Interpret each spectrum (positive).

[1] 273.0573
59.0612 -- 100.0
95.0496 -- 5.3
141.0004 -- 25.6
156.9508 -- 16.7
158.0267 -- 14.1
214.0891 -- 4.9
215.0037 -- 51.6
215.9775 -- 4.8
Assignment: Low-mass fragments fit 59.0612 C2H7N2+. Tentative formulas, best first: C10H14ClN4OS+ 0.40. Eluted at 1.4 min.

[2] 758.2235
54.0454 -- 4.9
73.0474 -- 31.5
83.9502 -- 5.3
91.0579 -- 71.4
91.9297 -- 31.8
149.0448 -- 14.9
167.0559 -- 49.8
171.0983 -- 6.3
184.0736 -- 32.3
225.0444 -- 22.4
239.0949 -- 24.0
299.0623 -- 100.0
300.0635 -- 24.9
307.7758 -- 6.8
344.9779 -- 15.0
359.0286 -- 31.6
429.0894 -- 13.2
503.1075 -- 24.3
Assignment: Reads as siloxane background ion. Eluted at 1.4 min.

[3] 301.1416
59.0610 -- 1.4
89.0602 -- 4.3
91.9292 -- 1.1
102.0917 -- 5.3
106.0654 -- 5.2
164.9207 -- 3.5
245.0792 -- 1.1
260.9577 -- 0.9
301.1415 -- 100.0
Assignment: Losses from the precursor: C4H8 to 245.0792. Low-mass fragments fit 106.0654 C7H8N+, 89.0602 C4H9O2+, 59.0610 C2H7N2+. Possible markers: 89.0602 (polyethylene glycol unit). Eluted at 1.4 min.

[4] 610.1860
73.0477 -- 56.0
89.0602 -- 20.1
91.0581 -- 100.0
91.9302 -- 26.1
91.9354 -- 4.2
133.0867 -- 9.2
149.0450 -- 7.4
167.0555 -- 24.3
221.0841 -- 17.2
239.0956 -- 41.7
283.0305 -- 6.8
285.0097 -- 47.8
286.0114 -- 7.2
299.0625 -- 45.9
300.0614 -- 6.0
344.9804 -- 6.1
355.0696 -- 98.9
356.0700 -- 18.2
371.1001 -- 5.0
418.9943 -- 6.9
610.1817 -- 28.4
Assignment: Reads as siloxane background ion. Eluted at 1.5 min.

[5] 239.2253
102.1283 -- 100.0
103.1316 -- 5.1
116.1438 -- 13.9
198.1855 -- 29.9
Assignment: Low-mass fragments fit 116.1438 C7H18N+, 102.1283 C6H16N+. Eluted at 1.5 min.

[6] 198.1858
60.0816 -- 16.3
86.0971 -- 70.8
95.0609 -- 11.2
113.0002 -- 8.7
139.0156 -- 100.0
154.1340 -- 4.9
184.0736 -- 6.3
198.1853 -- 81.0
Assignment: Low-mass fragments fit 86.0971 C5H12N+, 60.0816 C3H10N+. Eluted at 1.6 min.

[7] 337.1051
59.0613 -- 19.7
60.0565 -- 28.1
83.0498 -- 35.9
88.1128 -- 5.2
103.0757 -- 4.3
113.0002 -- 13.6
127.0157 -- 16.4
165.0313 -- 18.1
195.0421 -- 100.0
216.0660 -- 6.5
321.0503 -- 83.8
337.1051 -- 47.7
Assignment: Ion C15H22KO6+, likely [M+K]+ of C15H22O6; structure open. Another ion of the same compound would help confirm this. Eluted at 1.7 min.
Annotated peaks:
  83.0498 C5H7O+
  103.0757 C5H11O2+
  113.0002 C3H6KO2+
  127.0157 C4H8KO2+
  165.0313 C7H10KO2+
  195.0421 C8H12KO3+
  337.1051 precursor

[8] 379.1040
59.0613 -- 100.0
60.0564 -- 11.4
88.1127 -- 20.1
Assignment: Low-mass fragments fit 88.1127 C5H14N+, 59.0613 C2H7N2+. Tentative formulas, best first: C19H15N4O5+ 0.16. Eluted at 1.8 min.

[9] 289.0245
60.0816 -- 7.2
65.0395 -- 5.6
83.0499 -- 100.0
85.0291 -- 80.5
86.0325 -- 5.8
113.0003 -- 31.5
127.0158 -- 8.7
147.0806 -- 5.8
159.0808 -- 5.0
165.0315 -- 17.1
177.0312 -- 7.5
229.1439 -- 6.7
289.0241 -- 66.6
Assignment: Ion C7H15O8P2+, likely [M+H]+ of C7H14O8P2; structure open. A better scan would help confirm this. Eluted at 1.8 min.
Annotated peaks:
  65.0395 C5H5+
  83.0499 C5H7O+
  85.0291 C4H5O2+
  113.0003 CH6O4P+
  127.0158 C2H8O4P+
  165.0315 C5H10O4P+
  177.0312 C6H10O4P+
  289.0241 precursor
Structure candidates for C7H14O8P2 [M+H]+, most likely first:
  COP1(=O)OCC2(CO1)COP(=O)(OC)OC2: 29%
  none of these: 71%

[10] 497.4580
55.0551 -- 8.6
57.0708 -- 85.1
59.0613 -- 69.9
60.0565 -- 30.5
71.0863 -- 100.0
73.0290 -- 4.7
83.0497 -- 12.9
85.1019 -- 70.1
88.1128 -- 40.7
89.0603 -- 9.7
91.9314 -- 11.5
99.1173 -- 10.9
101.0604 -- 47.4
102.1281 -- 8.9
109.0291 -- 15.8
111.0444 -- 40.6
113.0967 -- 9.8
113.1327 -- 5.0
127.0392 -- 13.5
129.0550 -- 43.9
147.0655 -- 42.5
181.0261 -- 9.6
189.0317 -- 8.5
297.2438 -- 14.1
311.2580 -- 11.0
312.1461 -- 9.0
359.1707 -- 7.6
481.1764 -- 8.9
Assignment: The ion is C31H61O4+. Class: Fatty Acyls. A better scan would help confirm this. Eluted at 1.8 min.
Annotated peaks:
  55.0551 C4H7+
  57.0708 C4H9+
  71.0863 C5H11+
  73.0290 C3H5O2+
  83.0497 C5H7O+
  85.1019 C6H13+
  99.1173 C7H15+
  101.0604 C5H9O2+
  109.0291 C6H5O2+
  111.0444 C6H7O2+
  113.0967 C7H13O+
  113.1327 C8H17+
  127.0392 C6H7O3+
  129.0550 C6H9O3+
  147.0655 C6H11O4+
  297.2438 C18H33O3+
  311.2580 C19H35O3+

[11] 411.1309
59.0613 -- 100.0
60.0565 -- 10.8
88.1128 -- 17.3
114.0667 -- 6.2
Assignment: Low-mass fragments fit 88.1128 C5H14N+, 59.0613 C2H7N2+. Tentative formulas, best first: C20H19N4O6+ 0.08. Eluted at 1.8 min.

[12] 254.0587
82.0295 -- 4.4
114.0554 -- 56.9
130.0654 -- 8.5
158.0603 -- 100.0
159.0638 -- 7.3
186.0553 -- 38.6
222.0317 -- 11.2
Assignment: Best ion formula, uncertain: C12H13ClNO3+. Eluted at 1.8 min.
Annotated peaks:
  82.0295 C4H4NO+
  114.0554 C5H8NO2+
  130.0654 C9H8N+
  158.0603 C10H8NO+ (loss of C2H5ClO2)
  186.0553 C11H8NO2+ (loss of CH5ClO)
  222.0317 C11H9ClNO2+ (loss of CH4O)

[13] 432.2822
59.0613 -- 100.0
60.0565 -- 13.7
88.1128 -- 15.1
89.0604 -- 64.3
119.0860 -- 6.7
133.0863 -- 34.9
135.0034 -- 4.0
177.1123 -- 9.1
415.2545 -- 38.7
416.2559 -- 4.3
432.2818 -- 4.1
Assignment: Low-mass fragments fit 119.0860 C9H11+, 89.0604 C4H9O2+, 88.1128 C5H14N+, 59.0613 C2H7N2+. Possible markers: 89.0604 (polyethylene glycol unit). Tentative formulas, best first: C19H38N5O6+ 0.50. Eluted at 1.8 min.

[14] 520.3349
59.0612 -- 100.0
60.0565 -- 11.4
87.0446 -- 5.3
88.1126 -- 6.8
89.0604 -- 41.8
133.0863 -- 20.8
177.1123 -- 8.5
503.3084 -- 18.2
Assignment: Best ion formula, uncertain: C22H50NO12+. Some main peaks are unassigned, so the spectrum may be mixed. Eluted at 1.8 min.

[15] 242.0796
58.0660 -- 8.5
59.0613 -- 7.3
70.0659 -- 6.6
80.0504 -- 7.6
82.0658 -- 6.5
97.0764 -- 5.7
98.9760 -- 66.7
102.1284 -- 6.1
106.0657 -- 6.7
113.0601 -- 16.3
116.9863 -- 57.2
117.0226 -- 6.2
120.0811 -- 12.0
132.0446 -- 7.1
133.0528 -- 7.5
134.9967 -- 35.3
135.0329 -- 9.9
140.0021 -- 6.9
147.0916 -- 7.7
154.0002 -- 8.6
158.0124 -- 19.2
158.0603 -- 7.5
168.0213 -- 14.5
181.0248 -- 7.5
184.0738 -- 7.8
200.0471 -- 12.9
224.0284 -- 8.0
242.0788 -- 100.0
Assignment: Best ion formula, uncertain: C7H17NO6P+. A better scan would help confirm this. Some main peaks are unassigned, so the spectrum may be mixed. Eluted at 1.8 min.

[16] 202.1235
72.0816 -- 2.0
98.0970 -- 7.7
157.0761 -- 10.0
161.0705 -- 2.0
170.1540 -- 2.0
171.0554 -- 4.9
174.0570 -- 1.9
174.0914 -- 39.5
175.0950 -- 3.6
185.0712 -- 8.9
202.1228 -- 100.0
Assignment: Best ion formula, uncertain: C13H16NO+. A better scan would help confirm this. Eluted at 1.9 min.
Annotated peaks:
  72.0816 C4H10N+
  98.0970 C6H12N+
  174.0914 C11H12NO+ (loss of C2H4)
  202.1228 precursor
Structure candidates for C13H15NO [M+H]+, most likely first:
  6-ethoxy-2,4-dimethylquinoline, CCOc1ccc2nc(C)cc(C)c2c1: 24%
  none of these: 76%

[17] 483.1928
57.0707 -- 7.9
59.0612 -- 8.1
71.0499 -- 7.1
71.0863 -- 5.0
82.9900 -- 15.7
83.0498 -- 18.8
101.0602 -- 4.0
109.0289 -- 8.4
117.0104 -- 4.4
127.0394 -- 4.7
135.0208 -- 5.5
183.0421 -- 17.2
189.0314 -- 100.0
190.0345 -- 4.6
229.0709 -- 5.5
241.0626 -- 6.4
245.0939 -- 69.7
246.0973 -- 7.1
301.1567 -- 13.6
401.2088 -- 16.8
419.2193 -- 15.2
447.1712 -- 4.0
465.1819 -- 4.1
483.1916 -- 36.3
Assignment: Reads as metal adduct ion. Eluted at 1.9 min.

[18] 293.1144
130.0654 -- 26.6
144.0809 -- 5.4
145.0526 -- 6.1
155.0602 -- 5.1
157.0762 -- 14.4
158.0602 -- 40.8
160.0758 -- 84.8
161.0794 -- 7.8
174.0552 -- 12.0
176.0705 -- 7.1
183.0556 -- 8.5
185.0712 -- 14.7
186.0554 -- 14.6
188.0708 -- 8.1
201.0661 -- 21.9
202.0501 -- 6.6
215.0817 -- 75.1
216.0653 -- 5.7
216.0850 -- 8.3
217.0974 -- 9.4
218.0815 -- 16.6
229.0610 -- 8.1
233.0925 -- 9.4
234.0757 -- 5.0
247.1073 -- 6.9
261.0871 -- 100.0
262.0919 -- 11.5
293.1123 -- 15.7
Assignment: Likely calcium adduct ion: CaC11H22N2O3Na+. Eluted at 1.9 min.

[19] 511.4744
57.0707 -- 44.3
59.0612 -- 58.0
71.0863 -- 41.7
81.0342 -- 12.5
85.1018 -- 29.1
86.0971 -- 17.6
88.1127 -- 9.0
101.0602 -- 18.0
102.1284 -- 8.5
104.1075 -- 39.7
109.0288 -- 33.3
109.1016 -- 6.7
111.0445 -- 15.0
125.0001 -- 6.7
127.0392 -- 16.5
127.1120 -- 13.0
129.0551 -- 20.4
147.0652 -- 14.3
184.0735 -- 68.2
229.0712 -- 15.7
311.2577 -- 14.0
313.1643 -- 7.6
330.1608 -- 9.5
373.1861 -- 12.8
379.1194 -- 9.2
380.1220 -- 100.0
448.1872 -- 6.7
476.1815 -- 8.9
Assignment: Low-mass fragments fit 109.1016 C8H13+, 104.1075 C5H14NO+, 102.1284 C6H16N+, 88.1127 C5H14N+, 86.0971 C5H12N+, 85.1018 C6H13+, 71.0863 C5H11+, 59.0612 C2H7N2+, 57.0707 C4H9+. Possible markers: 104.1075 (choline). Eluted at 1.9 min.

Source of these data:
Organism or sample type: Homo sapiens
Acquired on: Q-Exactive
Preparation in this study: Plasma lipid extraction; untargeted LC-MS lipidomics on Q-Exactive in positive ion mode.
Method: positive mode LC-MS, Q-Exactive
Clinical group: normal control
Material: plasma
Project: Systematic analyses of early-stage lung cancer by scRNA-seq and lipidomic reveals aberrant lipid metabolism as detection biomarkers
